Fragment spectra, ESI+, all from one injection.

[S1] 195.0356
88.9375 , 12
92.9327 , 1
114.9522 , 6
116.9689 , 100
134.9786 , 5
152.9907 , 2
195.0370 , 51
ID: Likely inorganic or metal-containing ion. RT 63 s.

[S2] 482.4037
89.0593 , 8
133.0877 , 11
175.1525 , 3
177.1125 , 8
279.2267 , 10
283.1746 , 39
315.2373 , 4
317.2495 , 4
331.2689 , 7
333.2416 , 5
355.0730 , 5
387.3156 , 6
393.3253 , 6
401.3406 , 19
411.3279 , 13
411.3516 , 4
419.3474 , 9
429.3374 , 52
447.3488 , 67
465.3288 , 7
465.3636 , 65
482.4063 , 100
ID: Ion formula C25H56NO7+; adduct and structure open. This scan alone may not settle the call. RT 65 s.

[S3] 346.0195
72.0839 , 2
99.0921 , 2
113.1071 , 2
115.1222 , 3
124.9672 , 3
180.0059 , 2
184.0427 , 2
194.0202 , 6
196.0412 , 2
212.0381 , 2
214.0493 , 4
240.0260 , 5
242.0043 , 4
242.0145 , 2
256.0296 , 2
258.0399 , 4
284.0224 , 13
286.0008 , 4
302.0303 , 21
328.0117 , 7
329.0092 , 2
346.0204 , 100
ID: Mass differences fit H2O to 328.0117, CO2 to 302.0303, C2H4O2 to 286.0008. Candidate ion formulas, none certain: C10H13NNaO9S+ (score 0.50, explains 81%). The first would be C10H13NO9S as [M+Na]+. If C10H13NNaO9S+: main product ions: 328.0117 C10H11NNaO8S+, 302.0303 C9H13NNaO7S+, 284.0224 C9H11NNaO6S+, 258.0399 C8H13NNaO5S+, 196.0412 C7H11NNaO2S+, 184.0427 C8H10NO2S+, 124.9672 C3H2NaO2S+. RT 67 s.

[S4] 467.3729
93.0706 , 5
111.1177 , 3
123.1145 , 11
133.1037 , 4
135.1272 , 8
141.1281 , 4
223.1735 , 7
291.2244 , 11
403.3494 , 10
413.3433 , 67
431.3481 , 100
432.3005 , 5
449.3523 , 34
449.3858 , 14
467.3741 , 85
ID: Ion formula probably C28H51O5+. RT 69 s.

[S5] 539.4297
95.0865 , 5 (C7H11+)
129.0548 , 5 (C6H9O3+)
137.0918 , 3
177.1672 , 3
349.3220 , 4
355.3036 , 8
379.2826 , 7 (C23H39O4+)
391.3648 , 16
407.3035 , 14
455.1840 , 7
479.3056 , 5
485.3964 , 5 (C32H53O3+)
486.3841 , 7
486.3988 , 4
502.3261 , 5
503.4069 , 44 (C32H55O4+)
504.3866 , 4
504.4026 , 15
504.4128 , 18
521.4224 , 100 (C32H57O5+)
522.4288 , 17 (C32H58O5+•)
539.4250 , 41
ID: Ion formula probably C32H59O6+. RT 82 s.

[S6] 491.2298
83.0502 , 1
117.0111 , 6
135.0217 , 1
147.0180 , 5
165.0311 , 10 (C5H10O4P+)
183.0415 , 11
211.1284 , 4
215.0825 , 2
229.0016 , 40 (C5H11O6P2+)
267.1145 , 1
271.1408 , 1
297.2303 , 2
297.2469 , 2
379.1078 , 11 (C15H25O7P2+)
417.1584 , 1
435.1691 , 100 (C19H33O7P2+)
491.2255 , 11
ID: Ion formula probably C23H41O7P2+. Likely class: Benzene and substituted derivatives. RT 125 s.

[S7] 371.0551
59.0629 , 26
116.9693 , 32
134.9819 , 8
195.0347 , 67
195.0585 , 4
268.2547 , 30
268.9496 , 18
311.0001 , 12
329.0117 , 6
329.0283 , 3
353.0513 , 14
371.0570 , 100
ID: Likely metal adduct ion. This scan alone may not settle the call. RT 140 s.

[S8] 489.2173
57.0697 , 1
117.0100 , 2
146.8678 , 4
147.0211 , 7 (C5H8O3P+)
148.8896 , 4
165.0283 , 1
175.0106 , 2
175.0218 , 1
227.0469 , 2
232.9823 , 22
237.0853 , 2
239.0490 , 3
241.0591 , 4
244.9919 , 1
250.9940 , 10
294.9951 , 10
295.1897 , 3 (C17H27O4+)
321.0264 , 31
377.0610 , 2
377.0910 , 68 (C15H23O7P2+)
433.1519 , 43 (C19H31O7P2+)
489.2205 , 100 (C23H39O7P2+ (precursor))
ID: Ion formula probably C23H39O7P2+. Another ion of the same compound would help confirm this. RT 140 s.

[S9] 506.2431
83.0513 , 1
147.0197 , 9 (C5H8O3P+)
165.0292 , 2
175.0177 , 3
223.0549 , 3
230.0075 , 2
241.0639 , 3
244.9952 , 1
254.9836 , 2
271.2068 , 1
279.1113 , 2
321.0292 , 36 (C11H15O7P2+)
335.1784 , 6 (C19H28O3P+)
377.0899 , 98 (C15H23O7P2+)
433.1520 , 66 (C19H31O7P2+)
489.2184 , 100 (C23H39O7P2+)
506.2440 , 20 (C23H42NO7P2+ (precursor))
ID: Ion C23H42NO7P2+, likely [M+NH4]+ of C23H38O7P2; structure open. RT 140 s.
Structure candidates for C23H38O7P2 [M+NH4]+, most likely first: CC(C)(C)c1cc(C(C)(C)C)c(OP2OCC3(CO2)COP(=O)(O)OC3)c(C(C)(C)C)c1 (in silico): 0.18; something else: 0.82

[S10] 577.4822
139.1104 , 2
149.1350 , 2
161.1333 , 1 (C12H17+)
185.1187 , 2 (C10H17O3+)
195.0381 , 2
277.2156 , 2 (C18H29O2+)
279.2313 , 2 (C18H31O2+)
293.2432 , 1
335.3082 , 1
375.3594 , 2
375.3820 , 1
391.3550 , 3 (C26H47O2+)
405.3649 , 1
415.3627 , 2
417.3300 , 2
435.3289 , 3
463.3868 , 1
489.3785 , 2
523.4703 , 1 (C33H63O4+)
541.4608 , 10 (C36H61O3+)
559.4721 , 23 (C36H63O4+)
577.4816 , 100 (C36H65O5+ (precursor))
ID: Ion C36H65O5+, likely [M+H]+ of C36H64O5; structure open. RT 145 s.

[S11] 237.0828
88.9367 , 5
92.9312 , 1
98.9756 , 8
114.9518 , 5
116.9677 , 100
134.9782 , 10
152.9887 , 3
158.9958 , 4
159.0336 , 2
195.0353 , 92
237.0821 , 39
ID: Likely calcium adduct ion: CaC8H21O3S+. RT 147 s.

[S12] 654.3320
337.0247 , 4
393.0865 , 5 (C15H23O8P2+)
469.1177 , 3
525.1799 , 14 (C25H35O8P2+)
581.2412 , 41 (C29H43O8P2+)
635.2615 , 1
637.3027 , 100 (C33H51O8P2+)
654.3296 , 14 (C33H54NO8P2+ (precursor))
ID: [M+NH4]+ of C33H50O8P2; best candidate, uncertain: CC(C)(C)c1ccc(OP2(=O)OCC3(CO2)COP(=O)(Oc2ccc(C(C)(C)C)cc2C(C)(C)C)OC3)c(C(C)(C)C)c1. RT 161 s.
Structure candidates for C33H50O8P2 [M+NH4]+, most likely first: CC(C)(C)c1ccc(OP2(=O)OCC3(CO2)COP(=O)(Oc2ccc(C(C)(C)C)cc2C(C)(C)C)OC3)c(C(C)(C)C)c1: 0.63; something else: 0.37

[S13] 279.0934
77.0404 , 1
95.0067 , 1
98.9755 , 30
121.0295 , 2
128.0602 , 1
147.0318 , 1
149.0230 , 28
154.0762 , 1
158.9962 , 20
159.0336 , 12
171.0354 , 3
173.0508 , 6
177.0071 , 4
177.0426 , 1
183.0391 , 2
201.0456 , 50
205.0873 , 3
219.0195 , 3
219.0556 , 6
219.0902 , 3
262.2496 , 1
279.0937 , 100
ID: [M+H]+ of C18H15OP: Triphenylphosphine oxide, O=P(c1ccccc1)(c1ccccc1)c1ccccc1, or an isomer much like it. RT 176 s.

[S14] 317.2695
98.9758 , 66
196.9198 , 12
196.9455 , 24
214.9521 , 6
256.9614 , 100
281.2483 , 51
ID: Ion C18H37O4+, likely [M+H]+ of C18H36O4; structure open. RT 176 s.

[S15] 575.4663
109.1015 , 1
133.1031 , 1
195.0351 , 3
249.1848 , 2 (C16H25O2+)
277.2343 , 3
305.2498 , 6 (C20H33O2+)
377.0904 , 7
427.3128 , 3
433.1541 , 19
433.3331 , 6 (C27H45O4+)
433.3497 , 3
441.3246 , 2
447.3325 , 2
461.3560 , 3
461.3751 , 3
515.3538 , 6
539.4448 , 8 (C36H59O3+)
557.4256 , 1
557.4548 , 35 (C36H61O4+)
557.4775 , 3
558.2634 , 2
575.4661 , 100 (C36H63O5+ (precursor))
ID: Ion formula probably C36H63O5+. RT 177 s.

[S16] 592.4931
187.1510 , 3
265.2159 , 3
279.2306 , 13 (C18H31O2+)
291.2399 , 3
321.0305 , 10
371.3179 , 4 (C22H43O4+)
377.0889 , 36
387.3729 , 4
389.3288 , 3
389.3474 , 6
403.3566 , 14 (C27H47O2+)
433.1558 , 89
445.3282 , 5
457.3663 , 6
461.3600 , 3
475.3748 , 7
521.4411 , 9
539.4509 , 20 (C36H59O3+)
557.4542 , 99 (C36H61O4+)
575.2966 , 6
575.4656 , 100 (C36H63O5+)
592.4883 , 10 (C36H66NO5+ (precursor))
ID: Ion C36H66NO5+, likely [M+NH4]+ of C36H62O5; structure open. RT 177 s.

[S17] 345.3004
57.0734 , 6
67.0554 , 3
69.0700 , 2
71.0880 , 5
81.0729 , 3
83.0865 , 2
85.1036 , 3
95.0866 , 5 (C7H11+)
95.0974 , 2
97.1044 , 4
109.1019 , 5 (C8H13+)
123.1160 , 3
165.1644 , 1
195.0360 , 2
253.2556 , 30
262.9805 , 2
271.2637 , 6 (C17H35O2+)
283.2612 , 17
327.2896 , 100 (C20H39O3+)
328.0813 , 9
328.2034 , 3
345.3010 , 34 (C20H41O4+ (precursor))
ID: Likely the lipid MG 17:0 (C20H40O4, [M+H]+). This scan alone may not settle the call. RT 193 s.

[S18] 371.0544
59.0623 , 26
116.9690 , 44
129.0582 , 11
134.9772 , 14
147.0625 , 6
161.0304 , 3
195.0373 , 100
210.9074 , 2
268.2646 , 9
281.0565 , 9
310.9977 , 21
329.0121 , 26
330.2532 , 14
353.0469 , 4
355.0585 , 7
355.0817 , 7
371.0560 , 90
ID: Likely metal adduct ion. This scan alone may not settle the call. RT 196 s.

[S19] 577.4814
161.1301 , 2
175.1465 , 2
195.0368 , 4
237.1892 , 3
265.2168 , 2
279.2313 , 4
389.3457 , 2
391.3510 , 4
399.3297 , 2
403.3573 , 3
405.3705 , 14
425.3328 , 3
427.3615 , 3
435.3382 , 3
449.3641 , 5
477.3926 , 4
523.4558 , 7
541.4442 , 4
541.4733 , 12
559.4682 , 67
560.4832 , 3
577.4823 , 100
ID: Ion formula probably C36H65O5+. This scan alone may not settle the call. RT 211 s.

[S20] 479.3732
71.0874 , 3
125.0594 , 3 (C7H9O2+)
151.0755 , 5 (C9H11O2+)
153.0550 , 15 (C8H9O3+)
165.0916 , 6 (C10H13O2+)
177.0901 , 4 (C11H13O2+)
179.1059 , 3 (C11H15O2+)
205.1223 , 2 (C13H17O2+)
223.1319 , 2 (C13H19O3+)
237.1487 , 3 (C14H21O3+)
251.1645 , 5 (C15H23O3+)
261.1843 , 3 (C17H25O2+)
265.1786 , 6 (C16H25O3+)
279.1960 , 6 (C17H27O3+)
293.2112 , 8 (C18H29O3+)
307.2270 , 6 (C19H31O3+)
321.2422 , 6 (C20H33O3+)
335.2575 , 5 (C21H35O3+)
391.3200 , 6 (C25H43O3+)
419.3521 , 39 (C27H47O3+)
461.3620 , 20 (C29H49O4+)
479.3747 , 100 (C29H51O5+ (precursor))
ID: Ion C29H51O5+, likely [M+H]+ of C29H50O5; structure open. RT 255 s.

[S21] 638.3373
215.1436 , 5 (C15H19O+)
223.0519 , 8 (C11H12O3P+)
241.0626 , 2
241.1956 , 2
243.1745 , 2
271.2058 , 11 (C19H27O+)
279.1147 , 11
297.1252 , 2
335.1770 , 17
397.0601 , 4 (C17H19O7P2+)
433.1544 , 3
453.1214 , 15 (C21H27O7P2+)
509.1830 , 33 (C25H35O7P2+)
565.2452 , 43 (C29H43O7P2+)
619.3210 , 3
621.3073 , 100 (C33H51O7P2+)
622.3579 , 2
622.7286 , 2
622.9432 , 5
623.1363 , 2
623.3210 , 2
638.3336 , 10 (C33H54NO7P2+ (precursor))
ID: Ion formula probably C33H54NO7P2+. RT 287 s.
Structure candidates for C33H50O7P2 [M+NH4]+, most likely first: CC(C)(C)c1ccc(OP2OCC3(CO2)COP(=O)(Oc2ccc(C(C)(C)C)cc2C(C)(C)C)OC3)c(C(C)(C)C)c1: 0.39; something else: 0.61

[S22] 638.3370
215.1433 , 2
223.0522 , 6 (C11H12O3P+)
271.2059 , 5 (C19H27O+)
279.1148 , 7
335.1771 , 9
397.0595 , 2
433.1535 , 1
453.1222 , 11 (C21H27O7P2+)
509.1841 , 36 (C25H35O7P2+)
565.2465 , 31 (C29H43O7P2+)
619.3181 , 1
621.3071 , 100 (C33H51O7P2+)
638.3339 , 16 (C33H54NO7P2+ (precursor))
ID: Ion formula probably C33H54NO7P2+. RT 298 s.
Structure candidates for C33H50O7P2 [M+NH4]+, most likely first: CC(C)(C)c1ccc(OP2OCC3(CO2)COP(=O)(Oc2ccc(C(C)(C)C)cc2C(C)(C)C)OC3)c(C(C)(C)C)c1: 0.39; something else: 0.61

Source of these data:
Sample origin: Homo sapiens
Material: fasted plasma
Method: positive mode QTOF
Clinical group: healthy control
Dataset: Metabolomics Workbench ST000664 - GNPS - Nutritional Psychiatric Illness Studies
